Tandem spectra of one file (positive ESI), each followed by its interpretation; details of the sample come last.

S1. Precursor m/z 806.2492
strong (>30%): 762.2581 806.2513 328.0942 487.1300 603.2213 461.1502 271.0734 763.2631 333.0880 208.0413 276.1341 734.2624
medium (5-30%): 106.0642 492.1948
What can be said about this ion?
Neutral losses: CO2 to 762.2581. By mass alone: 106.0642 C7H8N+. No confident formula. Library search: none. tR 3.2 min.

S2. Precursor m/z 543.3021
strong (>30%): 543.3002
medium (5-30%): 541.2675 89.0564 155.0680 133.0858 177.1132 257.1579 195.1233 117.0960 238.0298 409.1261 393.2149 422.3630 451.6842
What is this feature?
Tentative composition C24H47O13+. This scan alone may not settle the call. tR 2.9 min.

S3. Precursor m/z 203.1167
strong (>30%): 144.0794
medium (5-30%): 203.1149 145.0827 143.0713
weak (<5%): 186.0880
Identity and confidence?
The ion is C12H15N2O+. This scan alone may not settle the call. tR 3.3 min.

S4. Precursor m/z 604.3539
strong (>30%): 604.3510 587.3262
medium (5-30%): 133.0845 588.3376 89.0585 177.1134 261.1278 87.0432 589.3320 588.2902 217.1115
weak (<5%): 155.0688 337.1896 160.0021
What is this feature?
Likely formula C26H50O14 ([M+NH4]+, ion C26H54NO14+). This scan alone may not settle the call. tR 3.0 min.
Peak assignments: m/z 87.0432 C4H7O2+ | m/z 89.0585 C4H9O2+ | m/z 177.1134 C11H15NO+• | m/z 261.1278 C19H17O+ | m/z 587.3262 C26H51O14+ (loss of NH3) | m/z 604.3510 C26H54NO14+ (precursor)

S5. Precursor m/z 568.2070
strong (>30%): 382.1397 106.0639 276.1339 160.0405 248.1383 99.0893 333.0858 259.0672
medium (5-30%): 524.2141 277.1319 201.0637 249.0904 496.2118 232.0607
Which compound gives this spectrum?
Tentative composition C24H34N5O9S+. tR 3.1 min.
Peak assignments: m/z 106.0639 C7H8N+ | m/z 248.1383 C13H18N3O2+ | m/z 259.0672 C8H11N4O6+ | m/z 276.1339 C14H18N3O3+ | m/z 333.0858 C11H17N4O6S+ | m/z 496.2118 C23H34N3O7S+ (loss of CN2O2) | m/z 524.2141 C23H34N5O7S+ (loss of CO2)

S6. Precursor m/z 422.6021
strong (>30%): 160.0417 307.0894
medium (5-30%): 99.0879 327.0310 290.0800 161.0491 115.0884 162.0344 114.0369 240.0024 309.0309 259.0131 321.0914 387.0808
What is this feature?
No confident formula. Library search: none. tR 3.1 min.

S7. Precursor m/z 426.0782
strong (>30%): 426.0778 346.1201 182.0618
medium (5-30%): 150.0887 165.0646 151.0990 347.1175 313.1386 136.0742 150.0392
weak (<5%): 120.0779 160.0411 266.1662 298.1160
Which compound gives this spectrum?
Likely formula C17H19N3O6S2 ([M+H]+, ion C17H20N3O6S2+). tR 2.9 min.
Peak assignments: m/z 151.0990 C9H13NO+• | m/z 165.0646 C8H9N2O2+ | m/z 346.1201 C17H20N3O3S+ (loss of SO3) | m/z 426.0778 C17H20N3O6S2+ (precursor)

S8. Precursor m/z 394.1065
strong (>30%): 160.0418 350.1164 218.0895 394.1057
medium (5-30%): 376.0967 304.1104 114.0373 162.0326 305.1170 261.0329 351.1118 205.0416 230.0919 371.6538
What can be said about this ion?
Neutral losses: H2O to 376.0967, CO2 to 350.1164. Tentative formulas, best first: C17H20N3O6S+ (score 0.83, explains 89%). The first would be C17H19N3O6S as [M+H]+. If C17H20N3O6S+: peaks explained: 376.0967 C17H18N3O5S+, 350.1164 C16H20N3O4S+, 304.1104 C15H18N3O2S+, 261.0329 C12H9N2O3S+, 230.0919 C12H12N3O2+, 205.0416 C10H9N2OS+, 160.0418 C6H10NO2S+, 114.0373 C5H8NS+. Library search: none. tR 3.1 min.

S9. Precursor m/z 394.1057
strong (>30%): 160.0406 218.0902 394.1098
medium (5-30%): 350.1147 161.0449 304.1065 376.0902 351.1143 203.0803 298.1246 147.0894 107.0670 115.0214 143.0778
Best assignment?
Neutral losses: CO2 to 350.1147. Tentative formulas, best first: C15H19F3N3O4S+ (score 0.59, explains 88%). The first would be C15H18F3N3O4S as [M+H]+. If C15H19F3N3O4S+: fragment formulas: 350.1147 C14H19F3N3O2S+, 304.1065 C13H17F3N3S+, 218.0902 C9H11F3N3+, 203.0803 C11H11N2O2+, 143.0778 C4H10F3N2+, 115.0214 C5H7OS+, 107.0670 C5H9F2+. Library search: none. tR 3.1 min.

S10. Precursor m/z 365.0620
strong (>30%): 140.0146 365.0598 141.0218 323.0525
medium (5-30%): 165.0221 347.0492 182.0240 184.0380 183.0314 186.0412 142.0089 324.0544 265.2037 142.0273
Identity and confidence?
Likely formula C16H16N2O4S2 ([M+H]+, ion C16H17N2O4S2+). tR 3.3 min.
Possible structures for C16H16N2O4S2 [M+H]+ (probability): CC(=O)Nc1ccc(O)c(SSc2cc(NC(C)=O)ccc2O)c1 (0.30) | CC(=O)Nc1ccc(SSc2ccc(NC(C)=O)c(O)c2)cc1O (in silico) (0.07) | none of these (0.63)
Peak assignments: m/z 141.0218 C3H9O4S+ | m/z 165.0221 C5H9O4S+ | m/z 184.0380 C11H6NO2+ (loss of C5H11NO2S2) | m/z 186.0412 C8H12NS2+ (loss of C8H5NO4) | m/z 323.0525 C14H15N2O3S2+ (loss of C2H2O) | m/z 347.0492 C16H15N2O3S2+ (loss of H2O) | m/z 365.0598 C16H17N2O4S2+ (precursor)

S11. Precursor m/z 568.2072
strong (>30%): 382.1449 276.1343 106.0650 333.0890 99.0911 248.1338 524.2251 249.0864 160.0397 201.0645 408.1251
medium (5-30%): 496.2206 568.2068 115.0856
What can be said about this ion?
Tentative composition C24H34N5O9S+. This scan alone may not settle the call. tR 3.2 min.
Peak assignments: m/z 99.0911 C5H11N2+ | m/z 106.0650 C7H8N+ | m/z 115.0856 C5H11N2O+ | m/z 160.0397 C9H6NO2+ | m/z 249.0864 C12H13N2O4+ | m/z 276.1343 C14H18N3O3+ | m/z 333.0890 C16H17N2O4S+ | m/z 496.2206 C22H34N5O6S+ (loss of C2O3) | m/z 568.2068 C24H34N5O9S+ (precursor)

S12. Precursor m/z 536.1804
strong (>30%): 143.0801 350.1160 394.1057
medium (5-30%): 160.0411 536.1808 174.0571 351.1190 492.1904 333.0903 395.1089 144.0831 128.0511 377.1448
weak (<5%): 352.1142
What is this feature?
Tentatively CCN1CCN(C(=O)NC(C(=O)NC(C(=O)O)C2NC(C(=O)O)C(C)(C)S2)c2ccccc2)C(=O)C1=O or a related isomer (C23H29N5O8S, [M+H]+). Likely class: Carboxylic acids and derivatives. tR 3.3 min.
Possible structures for C23H29N5O8S [M+H]+ (probability): CCN1CCN(C(=O)NC(C(=O)NC(C(=O)O)C2NC(C(=O)O)C(C)(C)S2)c2ccccc2)C(=O)C1=O (0.66) | none of these (0.34)
Peak assignments: m/z 174.0571 C7H12NO2S+ | m/z 333.0903 C16H17N2O4S+ | m/z 350.1160 C16H20N3O4S+ (loss of C7H10N2O4) | m/z 352.1142 C15H18N3O7+ (loss of C8H12N2OS) | m/z 377.1448 C17H21N4O6+ (loss of C6H9NO2S) | m/z 394.1057 C17H20N3O6S+ (loss of C6H10N2O2) | m/z 492.1904 C22H30N5O6S+ (loss of CO2) | m/z 536.1808 C23H30N5O8S+ (precursor)

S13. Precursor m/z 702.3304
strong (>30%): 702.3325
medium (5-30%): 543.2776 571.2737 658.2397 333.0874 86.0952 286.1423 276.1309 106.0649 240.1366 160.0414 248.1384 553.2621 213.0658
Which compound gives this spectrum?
Likely formula C29H47N7O13 ([M+H]+, ion C29H48N7O13+). This scan alone may not settle the call. tR 2.8 min.
Peak assignments: m/z 86.0952 C5H12N+ | m/z 106.0649 C7H8N+ | m/z 213.0658 C12H9N2O2+ | m/z 248.1384 C13H18N3O2+ | m/z 702.3325 C29H48N7O13+ (precursor)

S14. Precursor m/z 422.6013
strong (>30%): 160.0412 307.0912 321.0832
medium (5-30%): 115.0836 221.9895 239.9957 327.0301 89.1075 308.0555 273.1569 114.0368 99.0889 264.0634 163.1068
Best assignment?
By mass alone: 163.1068 C6H15N2O3+, 89.1075 C4H13N2+. No confident formula. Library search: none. tR 3.2 min.

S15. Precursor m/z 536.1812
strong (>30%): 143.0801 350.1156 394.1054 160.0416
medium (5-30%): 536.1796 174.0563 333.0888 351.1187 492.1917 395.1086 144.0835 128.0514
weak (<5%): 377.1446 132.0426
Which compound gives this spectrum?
Likely CCN1CCN(C(=O)NC(C(=O)NC(C(=O)O)C2NC(C(=O)O)C(C)(C)S2)c2ccccc2)C(=O)C1=O or a close isomer (C23H29N5O8S, [M+H]+). Likely class: Carboxylic acids and derivatives. tR 3.3 min.
Possible structures for C23H29N5O8S [M+H]+ (probability): CCN1CCN(C(=O)NC(C(=O)NC(C(=O)O)C2NC(C(=O)O)C(C)(C)S2)c2ccccc2)C(=O)C1=O (0.75) | none of these (0.25)
Peak assignments: m/z 160.0416 C6H10NO2S+ | m/z 333.0888 C16H17N2O4S+ | m/z 350.1156 C16H20N3O4S+ (loss of C7H10N2O4) | m/z 394.1054 C17H20N3O6S+ (loss of C6H10N2O2) | m/z 492.1917 C22H30N5O6S+ (loss of CO2) | m/z 536.1796 C23H30N5O8S+ (precursor)

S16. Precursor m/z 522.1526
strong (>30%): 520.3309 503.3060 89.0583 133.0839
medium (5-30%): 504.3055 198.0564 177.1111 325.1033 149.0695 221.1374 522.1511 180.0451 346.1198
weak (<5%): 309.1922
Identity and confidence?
Tentative composition C23H28N3O9S+. This scan alone may not settle the call. Some main peaks are unassigned, so the spectrum may be mixed. tR 2.9 min.

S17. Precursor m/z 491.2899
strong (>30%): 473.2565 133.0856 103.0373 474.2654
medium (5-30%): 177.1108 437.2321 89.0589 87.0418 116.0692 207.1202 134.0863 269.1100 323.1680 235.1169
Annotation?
Tentative composition C28H44O5P+. This spectrum alone may not be enough to confirm it. tR 2.9 min.

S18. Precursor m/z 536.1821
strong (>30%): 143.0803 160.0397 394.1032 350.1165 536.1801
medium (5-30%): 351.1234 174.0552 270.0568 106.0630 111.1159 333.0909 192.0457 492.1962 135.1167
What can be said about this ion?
Tentatively CCN1CCN(C(=O)NC(C(=O)NC(C(=O)O)C2NC(C(=O)O)C(C)(C)S2)c2ccccc2)C(=O)C1=O or a related isomer (C23H29N5O8S, [M+H]+). tR 3.3 min.
Possible structures for C23H29N5O8S [M+H]+ (probability): CCN1CCN(C(=O)NC(C(=O)NC(C(=O)O)C2NC(C(=O)O)C(C)(C)S2)c2ccccc2)C(=O)C1=O (0.68) | none of these (0.32)
Peak assignments: m/z 111.1159 C8H15+ | m/z 135.1167 C10H15+ | m/z 143.0803 C6H11N2O2+ | m/z 160.0397 C9H6NO2+ | m/z 174.0552 C10H8NO2+ | m/z 270.0568 C15H12NO2S+ | m/z 350.1165 C16H20N3O4S+ (loss of C7H10N2O4) | m/z 536.1801 C23H30N5O8S+ (precursor)

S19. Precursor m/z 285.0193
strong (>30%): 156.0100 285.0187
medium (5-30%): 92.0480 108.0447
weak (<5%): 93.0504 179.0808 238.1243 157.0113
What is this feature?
Likely Sulfachloropyridazine, Nc1ccc(S(=O)(=O)Nc2ccc(Cl)nn2)cc1 or a close isomer (C10H9ClN4O2S, [M+H]+). This scan alone may not settle the call. tR 3.0 min.
Possible structures for C10H9ClN4O2S [M+H]+ (probability): Sulfaclozine, Nc1ccc(S(=O)(=O)Nc2cncc(Cl)n2)cc1 (0.30) | Sulfachloropyridazine, Nc1ccc(S(=O)(=O)Nc2ccc(Cl)nn2)cc1 (0.26) | none of these (0.44)
Peak assignments: m/z 108.0447 C6H6NO+ (loss of C4H4ClN3OS) | m/z 285.0187 C10H10ClN4O2S+ (precursor)

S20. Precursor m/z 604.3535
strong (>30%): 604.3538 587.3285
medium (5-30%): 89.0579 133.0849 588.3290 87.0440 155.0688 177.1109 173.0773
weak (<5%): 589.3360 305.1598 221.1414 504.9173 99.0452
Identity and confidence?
Likely formula C26H50O14 ([M+NH4]+, ion C26H54NO14+). This scan alone may not settle the call. tR 3.0 min.
Peak assignments: m/z 87.0440 C4H7O2+ | m/z 133.0849 C6H13O3+ | m/z 177.1109 C8H17O4+ | m/z 305.1598 C14H25O7+ | m/z 587.3285 C26H51O14+ (loss of NH3) | m/z 604.3538 C26H54NO14+ (precursor)

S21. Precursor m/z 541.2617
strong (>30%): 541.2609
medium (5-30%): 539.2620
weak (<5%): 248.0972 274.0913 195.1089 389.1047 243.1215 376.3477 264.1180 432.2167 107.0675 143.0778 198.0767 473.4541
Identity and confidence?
Tentative composition C22H46KO12+. This scan alone may not settle the call. tR 2.9 min.

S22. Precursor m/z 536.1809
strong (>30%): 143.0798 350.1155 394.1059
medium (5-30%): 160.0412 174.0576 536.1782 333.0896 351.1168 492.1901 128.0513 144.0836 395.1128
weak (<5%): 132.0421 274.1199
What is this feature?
Likely CCN1CCN(C(=O)NC(C(=O)NC(C(=O)O)C2NC(C(=O)O)C(C)(C)S2)c2ccccc2)C(=O)C1=O or a close isomer (C23H29N5O8S, [M+H]+). tR 3.4 min.
Possible structures for C23H29N5O8S [M+H]+ (probability): CCN1CCN(C(=O)NC(C(=O)NC(C(=O)O)C2NC(C(=O)O)C(C)(C)S2)c2ccccc2)C(=O)C1=O (0.75) | none of these (0.25)
Peak assignments: m/z 174.0576 C7H12NO2S+ | m/z 333.0896 C16H17N2O4S+ | m/z 350.1155 C16H20N3O4S+ (loss of C7H10N2O4) | m/z 394.1059 C17H20N3O6S+ (loss of C6H10N2O2) | m/z 492.1901 C22H30N5O6S+ (loss of CO2) | m/z 536.1782 C23H30N5O8S+ (precursor)

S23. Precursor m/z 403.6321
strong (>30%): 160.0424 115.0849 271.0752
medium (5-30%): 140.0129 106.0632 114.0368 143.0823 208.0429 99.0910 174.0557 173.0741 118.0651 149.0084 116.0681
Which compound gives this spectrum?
By mass alone: 118.0651 C8H8N+, 99.0910 C5H11N2+. No confident formula. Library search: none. tR 3.2 min.

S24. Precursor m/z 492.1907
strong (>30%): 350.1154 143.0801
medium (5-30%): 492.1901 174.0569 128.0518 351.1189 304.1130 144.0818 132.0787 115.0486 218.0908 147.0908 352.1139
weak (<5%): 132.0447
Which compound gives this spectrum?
Likely CCN1CCN(C(=O)NC(C(=O)NCC2NC(C(=O)O)C(C)(C)S2)c2ccccc2)C(=O)C1=O (C22H29N5O6S, [M+H]+). tR 3.3 min.
Possible structures for C22H29N5O6S [M+H]+ (probability): CCN1CCN(C(=O)NC(C(=O)NCC2NC(C(=O)O)C(C)(C)S2)c2ccccc2)C(=O)C1=O (0.77) | none of these (0.23)
Peak assignments: m/z 128.0518 C6H10NS+ | m/z 132.0447 C8H6NO+ | m/z 147.0908 C9H11N2+ | m/z 218.0908 C11H12N3O2+ | m/z 304.1130 C20H18NS+ (loss of C2H12N4O6) | m/z 350.1154 C16H20N3O4S+ (loss of C6H10N2O2) | m/z 492.1901 C22H30N5O6S+ (precursor)

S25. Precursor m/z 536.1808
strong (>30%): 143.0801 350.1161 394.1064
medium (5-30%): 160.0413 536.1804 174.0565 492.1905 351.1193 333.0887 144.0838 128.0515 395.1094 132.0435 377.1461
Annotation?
Likely CCN1CCN(C(=O)NC(C(=O)NC(C(=O)O)C2NC(C(=O)O)C(C)(C)S2)c2ccccc2)C(=O)C1=O or a close isomer (C23H29N5O8S, [M+H]+). tR 3.3 min.
Possible structures for C23H29N5O8S [M+H]+ (probability): CCN1CCN(C(=O)NC(C(=O)NC(C(=O)O)C2NC(C(=O)O)C(C)(C)S2)c2ccccc2)C(=O)C1=O (0.75) | none of these (0.25)
Peak assignments: m/z 132.0435 C8H6NO+ | m/z 333.0887 C16H17N2O4S+ | m/z 350.1161 C16H20N3O4S+ (loss of C7H10N2O4) | m/z 394.1064 C17H20N3O6S+ (loss of C6H10N2O2) | m/z 492.1905 C22H30N5O6S+ (loss of CO2) | m/z 536.1804 C23H30N5O8S+ (precursor)

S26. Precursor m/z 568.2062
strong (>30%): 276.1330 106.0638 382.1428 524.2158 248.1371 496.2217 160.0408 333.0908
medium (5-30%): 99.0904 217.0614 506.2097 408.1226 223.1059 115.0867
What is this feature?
Likely formula C24H33N5O9S ([M+H]+, ion C24H34N5O9S+). tR 3.2 min.
Peak assignments: m/z 115.0867 C5H11N2O+ | m/z 217.0614 C11H9N2O3+ | m/z 276.1330 C14H18N3O3+ | m/z 382.1428 C17H24N3O5S+ (loss of C7H10N2O4) | m/z 408.1226 C18H22N3O6S+ (loss of C6H12N2O3) | m/z 496.2217 C22H34N5O6S+ (loss of C2O3) | m/z 506.2097 C24H32N3O9+ (loss of H2N2S) | m/z 524.2158 C23H34N5O7S+ (loss of CO2)

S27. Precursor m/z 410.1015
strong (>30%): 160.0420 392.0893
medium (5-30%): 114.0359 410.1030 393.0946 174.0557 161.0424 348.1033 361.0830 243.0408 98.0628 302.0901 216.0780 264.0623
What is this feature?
Neutral losses: H2O to 392.0893. Tentative formulas, best first: C17H20N3O7S+ (score 0.60, explains 86%). The first would be C17H19N3O7S as [M+H]+. If C17H20N3O7S+: fragments: 392.0893 C17H18N3O6S+, 243.0408 C12H7N2O4+, 174.0557 C10H8NO2+, 160.0420 C6H10NO2S+, 114.0359 C5H8NS+. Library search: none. tR 3.2 min.

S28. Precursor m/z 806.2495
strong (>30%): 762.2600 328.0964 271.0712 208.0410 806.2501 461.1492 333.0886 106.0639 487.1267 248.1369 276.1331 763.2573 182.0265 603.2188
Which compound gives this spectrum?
Neutral losses: CO2 to 762.2600. No confident formula. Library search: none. tR 3.1 min.

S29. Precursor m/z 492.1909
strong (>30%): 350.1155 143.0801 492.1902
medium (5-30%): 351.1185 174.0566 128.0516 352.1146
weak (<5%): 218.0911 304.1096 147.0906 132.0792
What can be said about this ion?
Likely CCN1CCN(C(=O)NC(C(=O)NCC2NC(C(=O)O)C(C)(C)S2)c2ccccc2)C(=O)C1=O (C22H29N5O6S, [M+H]+). tR 3.4 min.
Possible structures for C22H29N5O6S [M+H]+ (probability): CCN1CCN(C(=O)NC(C(=O)NCC2NC(C(=O)O)C(C)(C)S2)c2ccccc2)C(=O)C1=O (0.77) | none of these (0.23)
Peak assignments: m/z 128.0516 C6H10NS+ | m/z 218.0911 C11H12N3O2+ | m/z 350.1155 C16H20N3O4S+ (loss of C6H10N2O2) | m/z 492.1902 C22H30N5O6S+ (precursor)

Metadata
Sample origin: Homo sapiens
MS platform: maXis
Study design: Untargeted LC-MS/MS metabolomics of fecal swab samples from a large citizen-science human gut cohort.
Clinical group: unhealthy (not otherwise specified)
Material: feces
Extract: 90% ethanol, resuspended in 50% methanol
Title: AmericanGut3K dataset
